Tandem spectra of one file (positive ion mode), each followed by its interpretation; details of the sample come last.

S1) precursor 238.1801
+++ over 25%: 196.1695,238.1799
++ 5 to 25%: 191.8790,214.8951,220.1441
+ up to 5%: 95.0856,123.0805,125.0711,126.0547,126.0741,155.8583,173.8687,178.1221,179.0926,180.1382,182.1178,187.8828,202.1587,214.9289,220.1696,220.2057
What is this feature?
Tentative composition C14H24NO2+. Observed at 573 s.

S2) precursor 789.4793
+++ over 25%: 198.9744,563.4648 [C33H64NaO5+]
++ 5 to 25%: 325.2352 [C17H34NaO4+],353.2663 [C19H38NaO4+],551.2494 [C23H44NaO11S+],579.2799 [C25H48NaO11S+],789.4715 [precursor]
What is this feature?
Likely the lipid SQDG 30:0 (C39H74O12S, [M+Na]+). Another ion of the same compound would help confirm this. Observed at 598 s.

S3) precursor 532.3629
+++ over 25%: 100.1121 [C6H14N+],532.3664 [precursor]
++ 5 to 25%: 83.0860 [C6H11+],89.0599,104.1073 [C5H14NO+],107.0859 [C8H11+],110.0967 [C7H12N+],121.0653 [C8H9O+],128.1070 [C7H14NO+],133.0858,154.1234 [C9H16NO+],177.1130,185.1547,233.1903 [C16H25O+],277.2177,514.3541 [C31H48NO5+ (H2O lost)],515.3607 [C31H49NO5+•]
+ up to 5%: 123.0808 [C8H11O+],123.1172 [C9H15+],147.0810 [C10H11O+],165.0910 [C10H13O2+],209.1184
Best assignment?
Tentative composition C31H50NO6+. Observed at 614 s.

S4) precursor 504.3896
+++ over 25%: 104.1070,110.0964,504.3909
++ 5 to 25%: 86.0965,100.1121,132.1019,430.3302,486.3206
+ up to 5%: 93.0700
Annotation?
By mass alone: 132.1019 C6H14NO2+, 110.0964 C7H12N+, 104.1070 C5H14NO+, 100.1121 C6H14N+, 86.0965 C5H12N+. Ranked ion formulas (unconfirmed): C27H54NO7+ (score 0.76, explains 89%). Observed at 617 s.

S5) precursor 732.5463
+++ over 25%: 117.0910 [C6H13O2+],175.1329 [C9H19O3+]
++ 5 to 25%: 99.0806 [C6H11O+],115.0753 [C6H11O2+],166.1225 [C10H16NO+],233.1748 [C12H25O4+]
+ up to 5%: 101.0962 [C6H13O+],291.2180
What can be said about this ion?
Likely PPG (12), CC(O)COC(C)COC(C)COC(C)COC(C)COC(C)COC(C)COC(C)COC(C)COC(C)COC(C)COC(C)CO (C36H74O13, [M+NH4]+). Observed at 578 s.
Chance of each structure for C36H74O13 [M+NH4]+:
- PPG (12), CC(O)COC(C)COC(C)COC(C)COC(C)COC(C)COC(C)COC(C)COC(C)COC(C)COC(C)COC(C)CO 0.89
- something else 0.11

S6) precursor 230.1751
+++ over 25%: 112.1120 [C7H14N+ (C5H10O3 lost)],130.1226 [C7H16NO+ (*N1CCCCC1CCO)],174.1124 [C8H16NO3+ (*OC(=O)N1CCCCC1CCO)],230.1746 [precursor]
What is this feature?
Likely Icaridin, CCC(C)OC(=O)N1CCCCC1CCO (C12H23NO3, [M+H]+). Observed at 590 s.
Chance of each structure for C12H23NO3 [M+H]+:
- Icaridin, CCC(C)OC(=O)N1CCCCC1CCO 0.81
- something else 0.19

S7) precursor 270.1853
+++ over 25%: 212.1432 [C15H18N+ (C3H6O lost)],270.1831 [precursor]
++ 5 to 25%: 197.1198 [C14H15N+•],252.1960
+ up to 5%: 81.0700,83.0857 [C6H11+ (C12H13NO lost)],95.0854,97.1013,123.0804
Identity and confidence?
Ion C18H24NO+, likely [M+H]+ of C18H23NO; structure open. Observed at 585 s.

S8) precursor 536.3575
+++ over 25%: 104.1069 [C5H14NO+],536.3589 [precursor]
++ 5 to 25%: 100.1120 [C6H14N+],132.1019 [C6H14NO2+],138.1277 [C9H16N+],166.1228 [C10H16NO+],184.1330 [C10H18NO2+],392.2788 [C23H38NO4+ (C7H12O3 lost)],408.2747 [C23H38NO5+ (C7H12O2 lost)],438.8419,495.2094
+ up to 5%: 86.0965,136.1118,154.1226 [C9H16NO+],155.0701 [C8H11O3+],198.1485,224.1648,264.1959,299.0630,362.2690
Annotation?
[M+H]+ of C30H49NO7; a weak lead is LDGCC 20:5, CCC=CCC=CCC=CCC=CCC=CCCCC(=O)OCC(O)COC(OCC[N+](C)(C)C)C(=O)[O-] or something close to it. Observed at 579 s.
Chance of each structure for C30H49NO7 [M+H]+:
- LDGCC 20:5, CCC=CCC=CCC=CCC=CCC=CCCCC(=O)OCC(O)COC(OCC[N+](C)(C)C)C(=O)[O-] 0.31
- something else 0.69

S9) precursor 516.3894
+++ over 25%: 104.1069 [C5H14NO+],516.3895 [precursor]
++ 5 to 25%: 132.1018 [C6H14NO2+]
+ up to 5%: 86.0965
Best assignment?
[M+H]+ of C28H53NO7; a weak lead is LDGCC 18:1, CCCCCCCCC=CCCCCCCCC(=O)OCC(O)COC(OCC[N+](C)(C)C)C(=O)[O-] or something close to it. Observed at 609 s.
Chance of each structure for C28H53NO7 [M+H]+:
- LDGCC 18:1, CCCCCCCCC=CCCCCCCCC(=O)OCC(O)COC(OCC[N+](C)(C)C)C(=O)[O-] 0.63
- something else 0.37

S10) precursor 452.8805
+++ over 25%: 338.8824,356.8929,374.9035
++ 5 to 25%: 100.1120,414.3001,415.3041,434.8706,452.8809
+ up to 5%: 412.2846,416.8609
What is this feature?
Likely inorganic or metal-containing ion. Observed at 575 s.

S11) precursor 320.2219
+++ over 25%: 302.2115 [C19H28NO2+ (H2O lost)],320.2220 [precursor]
++ 5 to 25%: 274.2165 [C18H28NO+ (CH2O2 lost)],278.9033,279.0933
+ up to 5%: 84.0808,91.0543 [C7H7+],95.0854,159.1168,164.1070,175.1116 [C12H15O+ (C7H15NO2 lost)],219.0567,222.1276,284.2006 [C19H26NO+ (2 H2O lost)]
Annotation?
Ion C19H30NO3+, likely [M+H]+ of C19H29NO3; structure open. Observed at 594 s.

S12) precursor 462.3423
+++ over 25%: 100.1120 [C6H14N+],104.1070 [C5H14NO+],462.3437 [precursor]
++ 5 to 25%: 95.0854 [C7H11+],107.0856 [C8H11+],119.0856 [C9H11+],132.1018 [C6H14NO2+],208.1337 [C12H18NO2+],409.2763,420.8751,421.2414
+ up to 5%: 83.0860 [C6H11+],95.0487 [C6H7O+],109.0645 [C7H9O+],109.1013 [C8H13+],111.0800 [C7H11O+],121.1014 [C9H13+],143.0858 [C11H11+],185.1316 [C14H17+],295.1312,354.7979,361.0046
Annotation?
[M+H]+ of C24H47NO7; probably LDGCC 14:0, CCCCCCCCCCCCCC(=O)OCC(O)COC(OCC[N+](C)(C)C)C(=O)[O-] or a near isomer. Observed at 574 s.
Chance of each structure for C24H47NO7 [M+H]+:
- LDGCC 14:0, CCCCCCCCCCCCCC(=O)OCC(O)COC(OCC[N+](C)(C)C)C(=O)[O-] 0.43
- something else 0.57

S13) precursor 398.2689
+++ over 25%: 380.3164,398.2691 [precursor]
++ 5 to 25%: 82.0652 [C5H8N+],93.0698 [C7H9+],100.1121 [C6H14N+],105.0698 [C8H9+],109.0648 [C7H9O+],110.0600 [C6H8NO+],119.0855 [C9H11+],131.0856 [C10H11+],143.0855 [C11H11+],145.1010 [C11H13+],147.1173 [C11H15+],155.0858 [C12H11+],157.1011 [C12H13+],159.1170 [C12H15+],169.1010 [C13H13+],171.1166 [C13H15+],197.1324 [C15H17+],211.1487 [C16H19+ (C9H17NO3 lost)],357.2041,380.2624
Best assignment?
Tentative composition C25H36NO3+. Observed at 593 s.

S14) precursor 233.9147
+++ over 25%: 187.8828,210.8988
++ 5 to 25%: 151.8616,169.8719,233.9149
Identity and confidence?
Likely inorganic or metal-containing ion. Observed at 575 s.

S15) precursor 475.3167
+++ over 25%: 236.1493 [C10H22NO5+],237.1527,457.3717,475.3155 [precursor]
++ 5 to 25%: 95.0857 [C7H11+],100.1119 [C6H14N+],144.1019 [C7H14NO2+],457.3057 [C27H41N2O4+ (H2O lost)]
+ up to 5%: 83.0857 [C6H11+],107.0855 [C8H11+],109.0648 [C7H9O+],109.1014 [C8H13+],110.0965 [C7H12N+],119.0857 [C9H11+],123.0804,135.0805,145.1041,173.1330,189.1278,240.2331 [C15H30NO+],276.1962 [C17H26NO2+ (C10H17NO3 lost)],309.2180 [C17H29N2O3+ (C10H14O2 lost)]
Best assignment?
Tentative composition C27H43N2O5+. Observed at 611 s.

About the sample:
Source given for the study: environmental samples
MS platform: Q Exactive
Study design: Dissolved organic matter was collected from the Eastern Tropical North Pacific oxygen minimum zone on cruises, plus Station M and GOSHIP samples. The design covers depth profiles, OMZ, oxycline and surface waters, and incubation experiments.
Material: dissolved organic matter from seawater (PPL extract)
Extract: solid phase extraction (PPL), methanol
Method: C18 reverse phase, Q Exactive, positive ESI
Study: Lab ETNP 2017 and 2018
